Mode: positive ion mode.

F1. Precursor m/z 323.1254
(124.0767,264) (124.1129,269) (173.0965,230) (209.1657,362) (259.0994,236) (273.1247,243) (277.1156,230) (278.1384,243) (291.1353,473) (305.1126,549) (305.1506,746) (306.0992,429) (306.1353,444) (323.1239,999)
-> Tentative composition C15H19N2O6+. This scan alone may not settle the call. RT = 245 s

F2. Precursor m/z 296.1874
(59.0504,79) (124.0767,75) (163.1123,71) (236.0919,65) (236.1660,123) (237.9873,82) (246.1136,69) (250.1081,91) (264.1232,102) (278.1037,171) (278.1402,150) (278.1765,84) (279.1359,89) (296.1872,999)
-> Tentative composition C16H26NO4+. RT = 250 s

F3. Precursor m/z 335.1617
(124.0765,110)[C7H10NO+] (142.0877,118)[C7H12NO2+] (173.0970,111)[C12H13O+] (215.1070,122)[C14H15O2+] (271.1027,114) (275.1381,134) (289.1136,162) (290.1421,142) (303.1338,404) (317.1121,210) (317.1490,199) (318.1359,195)[C17H20NO5+ (NH3 lost)] (318.2079,340) (335.1610,999)[C17H23N2O5+ precursor]
-> C17H23N2O5+; most likely C17H22N2O5 as [M+H]+. No structure assigned. This scan alone may not settle the call. Estimated probability 0.77. RT = 266 s

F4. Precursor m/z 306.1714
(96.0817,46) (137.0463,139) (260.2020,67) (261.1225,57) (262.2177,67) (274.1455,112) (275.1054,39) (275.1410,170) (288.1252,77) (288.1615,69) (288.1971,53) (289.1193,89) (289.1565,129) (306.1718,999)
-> The ion is C17H24NO4+. This scan alone may not settle the call. RT = 242 s

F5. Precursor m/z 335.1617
(84.0454,71)[C4H6NO+] (119.0861,76)[C9H11+] (138.0921,75)[C8H12NO+] (146.0605,77)[C9H8NO+] (188.0714,256)[C11H10NO2+] (189.0760,93) (275.1385,73) (289.1152,107) (303.1349,176)[C16H19N2O4+ (CH4O lost)] (317.1119,166) (317.1498,172)[C17H21N2O4+ (H2O lost)] (318.0997,80) (318.1366,142)[C17H20NO5+ (NH3 lost)] (335.1615,999)[C17H23N2O5+ precursor]
-> Tentative composition C17H23N2O5+. Estimated probability 0.84. RT = 243 s

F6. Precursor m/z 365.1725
(273.1152,78)[C16H17O4+ (C2H8N2O2 lost)] (301.1113,86) (302.1041,77)[C16H16NO5+ (C2H9NO lost)] (315.1347,96)[C17H19N2O4+ (CH6O2 lost)] (316.1182,95) (319.1263,88) (320.1530,79) (333.1082,84) (333.1459,237)[C17H21N2O5+ (CH4O lost)] (347.1230,173) (347.1617,340)[C18H23N2O5+ (H2O lost)] (348.1102,78) (348.1487,158) (365.1724,999)[C18H25N2O6+ precursor]
-> Tentative composition C18H25N2O6+. Estimated probability 0.82. RT = 248 s

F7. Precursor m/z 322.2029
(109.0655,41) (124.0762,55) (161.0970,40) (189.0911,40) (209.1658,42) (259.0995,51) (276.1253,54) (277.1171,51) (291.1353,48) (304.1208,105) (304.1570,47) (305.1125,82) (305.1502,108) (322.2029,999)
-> Tentative composition C18H28NO4+. RT = 249 s

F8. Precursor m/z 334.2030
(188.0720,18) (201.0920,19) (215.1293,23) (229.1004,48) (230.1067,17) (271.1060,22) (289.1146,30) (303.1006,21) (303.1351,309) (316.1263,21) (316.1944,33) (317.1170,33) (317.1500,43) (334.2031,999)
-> The ion is C19H28NO4+. This scan alone may not settle the call. RT = 250 s

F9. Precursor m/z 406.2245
(70.0664,49) (86.0977,59) (120.0818,48) (149.0609,55)[C9H9O2+] (227.1084,48)[C15H15O2+] (343.1270,61) (361.1365,52) (362.2340,485)[C21H32NO4+ (CO2 lost)] (363.2360,88) (375.1593,50) (388.1458,70) (389.1341,101) (389.1736,62) (406.2259,999)[C22H32NO6+ precursor]
-> Tentative composition C22H32NO6+. Estimated probability 0.82. RT = 266 s

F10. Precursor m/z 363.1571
(70.0664,97)[C4H8N+] (105.0711,98)[C8H9+] (197.0979,92)[C14H13O+] (271.0997,92) (287.1403,709)[C16H19N2O3+ (C2H4O3 lost)] (303.1353,189)[C16H19N2O4+ (C2H4O2 lost)] (317.1080,121) (317.1473,160) (318.1366,100)[C17H20NO5+ (CH3NO lost)] (331.1311,360)[C17H19N2O5+ (CH4O lost)] (345.1046,96) (345.1453,306)[C18H21N2O5+ (H2O lost)] (346.1317,153)[C18H20NO6+ (NH3 lost)] (363.1575,999)[C18H23N2O6+ precursor]
-> Tentative composition C18H23N2O6+. This scan alone may not settle the call. Estimated probability 0.69. RT = 259 s

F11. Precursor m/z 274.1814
(86.0975,33)[C5H12N+] (113.0606,31)[C6H9O2+] (114.0922,34)[C6H12NO+] (136.0763,27)[C8H10NO+] (157.1019,34)[C12H13+] (187.1126,25)[C13H15O+ (C4H9NO lost)] (201.0901,25) (215.1078,25)[C14H15O2+ (C3H9N lost)] (229.1240,31)[C15H17O2+ (C2H7N lost)] (230.1176,37) (231.1155,36) (257.0930,32) (257.1280,53) (274.1812,999)[C17H24NO2+ precursor]
-> Tentative composition C17H24NO2+. Estimated probability 0.52. RT = 265 s

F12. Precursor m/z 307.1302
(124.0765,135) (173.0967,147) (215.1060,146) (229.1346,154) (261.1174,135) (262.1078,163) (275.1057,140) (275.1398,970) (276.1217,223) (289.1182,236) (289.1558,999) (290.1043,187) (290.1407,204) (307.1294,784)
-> Tentative composition C15H19N2O5+. This scan alone may not settle the call. RT = 263 s

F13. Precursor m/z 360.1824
(70.0665,22)[C4H8N+] (72.0821,29)[C4H10N+] (86.0975,44)[C5H12N+] (95.0505,22)[C6H7O+] (109.0659,22)[C7H9O+] (138.0557,29)[C7H8NO2+] (201.1260,24) (227.1088,23)[C15H15O2+] (315.1318,25) (342.1749,32) (343.0960,24) (343.1288,30) (343.1712,22) (360.1830,999)[C20H26NO5+ precursor]
-> Tentative composition C20H26NO5+. Estimated probability 0.57. RT = 252 s

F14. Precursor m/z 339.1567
(96.0818,121)[C6H10N+] (114.0922,133)[C6H12NO+] (209.1656,180)[C12H21N2O+] (234.1134,119)[C13H16NO3+] (251.1401,848)[C13H19N2O3+ (C3H4O3 lost)] (265.1552,223)[C14H21N2O3+ (C2H2O3 lost)] (276.1245,107)[C15H18NO4+ (CH5NO2 lost)] (294.1717,182) (309.1456,202)[C15H21N2O5+ (CH2O lost)] (321.1455,170)[C16H21N2O5+ (H2O lost)] (322.1307,187)[C16H20NO6+ (NH3 lost)] (322.2498,401) (324.1692,999) (339.1559,296)[C16H23N2O6+ precursor]
-> The ion is C16H23N2O6+. This scan alone may not settle the call. Estimated probability 0.93. RT = 257 s

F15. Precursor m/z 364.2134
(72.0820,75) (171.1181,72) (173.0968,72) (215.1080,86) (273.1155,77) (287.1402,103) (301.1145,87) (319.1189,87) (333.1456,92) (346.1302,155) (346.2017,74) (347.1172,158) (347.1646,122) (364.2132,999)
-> Tentative composition C20H30NO5+. RT = 267 s

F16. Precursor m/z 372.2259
(59.0504,236)[C3H7O+] (87.0453,33) (89.0608,425)[C4H9O2+ (*CCOCCO)] (114.0924,56) (117.0555,999)[C5H9O3+] (118.0590,35) (133.0866,254) (161.0818,87)[C7H13O4+] (177.1134,57)[C8H17O4+ (*CCOCCOCCOCCO)] (355.1986,101)[C15H31O9+ (NH3 lost)]
-> [M+NH4]+ of C15H30O9, probably COC(=O)COCCOCCOCCOCCOCCOCCO. Class: Carboxylic acids and derivatives. Estimated probability 0.71. RT = 261 s.
Ranked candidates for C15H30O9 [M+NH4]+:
0.71 COC(=O)COCCOCCOCCOCCOCCOCCO
0.05 O=C(O)CCOCCOCCOCCOCCOCCOCCO
0.24 not listed

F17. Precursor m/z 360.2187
(83.0502,23)[C5H7O+] (84.0455,22)[C4H6NO+] (86.0976,30)[C5H12N+] (93.0710,26)[C7H9+] (100.0767,27)[C5H10NO+] (109.0656,28)[C7H9O+] (116.0715,21)[C5H10NO2+] (119.0863,22)[C9H11+] (144.0664,32)[C6H10NO3+] (187.1102,21) (227.1082,22)[C15H15O2+] (315.1276,34) (343.1255,44) (360.2190,999)[C21H30NO4+ precursor]
-> Tentative composition C21H30NO4+. This scan alone may not settle the call. Estimated probability 0.76. RT = 271 s

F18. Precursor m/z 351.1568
(86.0976,237)[C5H12N+] (124.0767,182)[C7H10NO+] (164.0712,294)[C9H10NO2+] (185.0971,186)[C13H13O+] (189.0914,187)[C12H13O2+] (287.1307,228) (288.1252,187)[C16H18NO4+ (CH5NO2 lost)] (291.1331,193) (305.1459,209) (306.1362,247)[C16H20NO5+ (CH3NO lost)] (319.1305,434)[C16H19N2O5+ (CH4O lost)] (333.1427,437) (334.1316,357)[C17H20NO6+ (NH3 lost)] (351.1553,999)[C17H23N2O6+ precursor]
-> The ion is C17H23N2O6+. This scan alone may not settle the call. Estimated probability 0.94. RT = 269 s

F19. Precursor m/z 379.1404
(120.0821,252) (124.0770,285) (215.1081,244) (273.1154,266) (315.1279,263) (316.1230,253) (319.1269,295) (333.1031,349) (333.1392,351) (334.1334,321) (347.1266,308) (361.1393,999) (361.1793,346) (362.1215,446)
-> Low-mass fragments fit 124.0770 C7H10NO+, 120.0821 C8H10N+. Possible markers: 120.0821 (phenylalanine immonium). RT = 242 s

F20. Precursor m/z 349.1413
(119.0866,104)[C9H11+] (215.1071,116)[C14H15O2+] (243.1043,107)[C15H15O3+] (285.1168,111) (303.1317,196) (304.1199,145)[C16H18NO5+ (CH3NO lost)] (313.1841,99) (317.1142,154)[C16H17N2O5+ (CH4O lost)] (317.1513,164) (331.1283,299) (331.1660,163) (332.1160,151)[C17H18NO6+ (NH3 lost)] (332.1474,126) (349.1399,999)[C17H21N2O6+ precursor]
-> Tentative composition C17H21N2O6+. Another ion of the same compound would help confirm this. Estimated probability 0.74. RT = 255 s

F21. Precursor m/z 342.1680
(59.0504,178)[C3H7O+] (70.0664,64)[C4H8N+] (83.0502,83)[C5H7O+] (84.0819,77)[C5H10N+] (87.0452,61)[C4H7O2+] (103.0399,291)[C4H7O3+] (103.0762,63)[C5H11O2+] (117.0555,999)[C5H9O3+] (161.0820,62)[C7H13O4+] (282.1462,89)[C13H20N3O4+ (C2H4O2 lost)] (300.1576,54)[C13H22N3O5+ (C2H2O lost)] (323.2544,49) (324.1556,114)[C15H22N3O5+ (H2O lost)] (342.1700,270)[C15H24N3O6+ precursor]
-> Tentative composition C15H24N3O6+. Estimated probability 0.67. RT = 258 s

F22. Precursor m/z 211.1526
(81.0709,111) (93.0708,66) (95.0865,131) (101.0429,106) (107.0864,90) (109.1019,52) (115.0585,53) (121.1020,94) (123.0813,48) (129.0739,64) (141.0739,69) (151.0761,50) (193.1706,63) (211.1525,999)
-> Low-mass fragments fit 109.1019 C8H13+, 107.0864 C8H11+, 95.0865 C7H11+, 93.0708 C7H9+, 81.0709 C6H9+. RT = 242 s

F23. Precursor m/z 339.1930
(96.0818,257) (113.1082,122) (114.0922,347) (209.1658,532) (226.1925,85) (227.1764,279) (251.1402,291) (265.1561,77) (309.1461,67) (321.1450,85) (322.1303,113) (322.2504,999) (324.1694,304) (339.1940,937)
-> Low-mass fragments fit 114.0922 C6H12NO+, 113.1082 C6H13N2+, 96.0818 C6H10N+. RT = 251 s

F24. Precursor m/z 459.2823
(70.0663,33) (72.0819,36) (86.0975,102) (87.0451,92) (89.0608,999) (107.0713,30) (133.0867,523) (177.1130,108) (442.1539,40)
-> Low-mass fragments fit 89.0608 C4H9O2+, 87.0451 C4H7O2+, 86.0975 C5H12N+. Possible markers: 89.0608 (polyethylene glycol unit). RT = 247 s

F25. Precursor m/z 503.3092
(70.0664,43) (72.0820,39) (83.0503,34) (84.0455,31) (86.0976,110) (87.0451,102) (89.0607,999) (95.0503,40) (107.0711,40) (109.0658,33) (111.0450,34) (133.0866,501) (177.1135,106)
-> Low-mass fragments fit 89.0607 C4H9O2+, 87.0451 C4H7O2+, 86.0976 C5H12N+. Possible markers: 89.0607 (polyethylene glycol unit). Candidate ion formulas, none certain: C23H43N4O8+ (100% of fragment height). RT = 258 s

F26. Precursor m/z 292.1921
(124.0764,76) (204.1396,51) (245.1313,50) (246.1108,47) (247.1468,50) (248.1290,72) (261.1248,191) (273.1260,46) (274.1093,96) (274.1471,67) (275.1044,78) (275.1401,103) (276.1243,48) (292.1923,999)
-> Tentative composition C17H26NO3+. Another ion of the same compound would help confirm this. RT = 248 s

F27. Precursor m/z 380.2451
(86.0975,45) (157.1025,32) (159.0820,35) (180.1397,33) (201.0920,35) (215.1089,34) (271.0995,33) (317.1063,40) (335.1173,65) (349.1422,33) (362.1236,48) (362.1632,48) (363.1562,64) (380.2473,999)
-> Tentative composition C21H34NO5+. RT = 264 s

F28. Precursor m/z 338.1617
(109.0658,276)[C7H9O+] (119.0860,298)[C9H11+] (189.0918,288)[C12H13O2+] (203.1069,279)[C13H15O2+] (232.0974,278)[C13H14NO3+] (251.1405,649) (278.1046,307)[C14H16NO5+ (C3H8O lost)] (287.1413,381) (292.1202,339)[C15H18NO5+ (C2H6O lost)] (320.1147,587) (320.1512,439)[C17H22NO5+ (H2O lost)] (321.1447,591) (324.1698,770) (338.1621,999)[C17H24NO6+ precursor]
-> Tentative composition C17H24NO6+. Estimated probability 0.89. RT = 260 s

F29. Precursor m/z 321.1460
(173.0975,94)[C12H13O+] (209.1667,94) (233.1305,160)[C13H17N2O2+ (C3H4O3 lost)] (261.1229,85) (275.1400,112)[C15H19N2O3+ (CH2O2 lost)] (276.1250,115)[C15H18NO4+ (CH3NO lost)] (289.1200,137)[C15H17N2O4+ (CH4O lost)] (303.0967,73) (303.1340,264) (303.1719,82) (304.0829,69) (304.1205,168)[C16H18NO5+ (NH3 lost)] (304.1558,71) (321.1462,999)[C16H21N2O5+ precursor]
-> Tentative composition C16H21N2O5+. Estimated probability 0.81. RT = 245 s

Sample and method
Listed for the study as a whole: Synechococcus, environmental samples
Mass spectrometer: Q Exactive
This injection: method: Pos mode, MS2
Study: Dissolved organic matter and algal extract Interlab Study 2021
Tags: Marine water, Phytoplankton
